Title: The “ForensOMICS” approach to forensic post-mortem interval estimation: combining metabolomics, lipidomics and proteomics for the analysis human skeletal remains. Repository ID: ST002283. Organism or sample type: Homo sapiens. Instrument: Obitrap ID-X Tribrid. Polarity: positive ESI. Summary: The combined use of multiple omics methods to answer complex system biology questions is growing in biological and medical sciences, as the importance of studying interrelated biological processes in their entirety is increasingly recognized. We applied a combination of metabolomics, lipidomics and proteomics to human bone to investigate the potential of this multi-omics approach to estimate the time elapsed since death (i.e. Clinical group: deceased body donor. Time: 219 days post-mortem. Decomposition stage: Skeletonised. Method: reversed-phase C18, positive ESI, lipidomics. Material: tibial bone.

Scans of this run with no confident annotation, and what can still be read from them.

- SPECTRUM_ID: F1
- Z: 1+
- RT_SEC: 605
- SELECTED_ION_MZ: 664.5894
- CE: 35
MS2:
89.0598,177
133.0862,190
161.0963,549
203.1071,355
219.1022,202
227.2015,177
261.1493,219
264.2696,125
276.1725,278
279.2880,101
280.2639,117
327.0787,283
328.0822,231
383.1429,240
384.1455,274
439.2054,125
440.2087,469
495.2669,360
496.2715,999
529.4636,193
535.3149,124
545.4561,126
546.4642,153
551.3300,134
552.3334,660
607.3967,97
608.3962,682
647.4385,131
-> Ion formula probably C41H78NO5+. Some main peaks are unassigned, so the spectrum may be mixed.

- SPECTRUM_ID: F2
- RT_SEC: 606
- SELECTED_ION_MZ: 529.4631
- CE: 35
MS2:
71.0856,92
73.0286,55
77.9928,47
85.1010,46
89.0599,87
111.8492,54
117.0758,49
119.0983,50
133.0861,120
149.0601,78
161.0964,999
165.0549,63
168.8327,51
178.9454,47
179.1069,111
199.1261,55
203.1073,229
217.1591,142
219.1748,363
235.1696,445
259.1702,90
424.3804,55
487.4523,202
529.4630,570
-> Ion formula probably C35H61O3+.
Structure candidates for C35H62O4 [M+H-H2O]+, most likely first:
- 0.30 CCCCCCCCCCCCCCCCCCOC(=O)CC(O)c1cc(C(C)(C)C)c(O)c(C(C)(C)C)c1
- 0.70 something else
Peak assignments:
- m/z 71.0856 C5H11+
- m/z 73.0286 C3H5O2+
- m/z 85.1010 C6H13+
- m/z 149.0601 C9H9O2+
- m/z 161.0964 C11H13O+
- m/z 165.0549 C9H9O3+
- m/z 179.1069 C11H15O2+
- m/z 203.1073 C13H15O2+
- m/z 217.1591 C15H21O+
- m/z 219.1748 C15H23O+
- m/z 235.1696 C15H23O2+
- m/z 259.1702 C17H23O2+
- m/z 487.4523 C33H59O2+ (loss of C2H2O)
- m/z 529.4630 precursor

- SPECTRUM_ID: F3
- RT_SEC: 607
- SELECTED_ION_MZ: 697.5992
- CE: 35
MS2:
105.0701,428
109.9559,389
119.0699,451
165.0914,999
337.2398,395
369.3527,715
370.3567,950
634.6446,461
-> Ion formula probably C45H78NO4+. What was isolated is the M+1 isotope of that ion.

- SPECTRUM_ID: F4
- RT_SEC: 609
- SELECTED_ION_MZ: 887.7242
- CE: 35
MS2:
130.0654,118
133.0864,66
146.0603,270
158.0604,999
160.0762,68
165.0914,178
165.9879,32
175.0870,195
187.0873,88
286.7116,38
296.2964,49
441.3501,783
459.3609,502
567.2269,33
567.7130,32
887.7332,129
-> By mass alone: 165.0914 C10H13O2+, 130.0654 C9H8N+. Formula: undetermined. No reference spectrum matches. The spectrum may be mixed.

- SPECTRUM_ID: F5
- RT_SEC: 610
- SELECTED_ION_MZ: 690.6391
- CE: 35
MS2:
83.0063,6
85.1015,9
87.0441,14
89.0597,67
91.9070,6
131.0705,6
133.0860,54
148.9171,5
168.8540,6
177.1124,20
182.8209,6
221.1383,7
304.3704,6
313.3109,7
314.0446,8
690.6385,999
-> Likely the lipid Cer 42:0;O3 (C42H85NO4, [M+Na]+). Another ion of the same compound would help confirm this. The spectrum may be mixed.
Peak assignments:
- m/z 85.1015 C6H13+
- m/z 87.0441 C4H7O2+
- m/z 131.0705 C6H11O3+
- m/z 313.3109 C20H41O2+
- m/z 690.6385 precursor

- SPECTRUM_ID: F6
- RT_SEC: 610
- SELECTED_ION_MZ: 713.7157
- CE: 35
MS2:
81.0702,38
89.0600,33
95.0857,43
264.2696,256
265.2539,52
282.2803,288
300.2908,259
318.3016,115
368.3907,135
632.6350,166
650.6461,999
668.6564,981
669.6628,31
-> Precursor loses C2H7N to 668.6564. Ranked ion formulas (unconfirmed): C44H93N2O4+ (82% of fragment height). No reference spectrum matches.

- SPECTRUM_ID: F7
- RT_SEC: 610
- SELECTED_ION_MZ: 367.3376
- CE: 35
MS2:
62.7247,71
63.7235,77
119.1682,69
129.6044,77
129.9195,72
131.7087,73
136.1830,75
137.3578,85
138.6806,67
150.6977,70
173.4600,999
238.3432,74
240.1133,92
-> Ion formula probably C27H43+. This scan alone may not settle the call. Some main peaks are unassigned, so the spectrum may be mixed.

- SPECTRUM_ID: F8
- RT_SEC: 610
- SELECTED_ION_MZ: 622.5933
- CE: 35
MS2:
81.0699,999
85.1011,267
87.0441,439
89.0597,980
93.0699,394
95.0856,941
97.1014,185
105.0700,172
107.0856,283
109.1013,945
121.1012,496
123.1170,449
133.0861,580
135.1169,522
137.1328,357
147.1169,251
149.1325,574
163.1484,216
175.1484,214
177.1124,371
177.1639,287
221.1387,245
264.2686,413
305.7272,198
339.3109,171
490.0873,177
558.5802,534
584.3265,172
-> By mass alone: 163.1484 C12H19+, 149.1325 C11H17+, 147.1169 C11H15+, 137.1328 C10H17+, 135.1169 C10H15+, 123.1170 C9H15+, 121.1012 C9H13+, 109.1013 C8H13+, 107.0856 C8H11+, 105.0700 C8H9+, 97.1014 C7H13+, 95.0856 C7H11+, 93.0699 C7H9+, 89.0597 C4H9O2+, 87.0441 C4H7O2+, 85.1011 C6H13+, 81.0699 C6H9+. Possible markers: 89.0597 (polyethylene glycol unit). Formula: undetermined. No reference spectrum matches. The spectrum may be mixed.
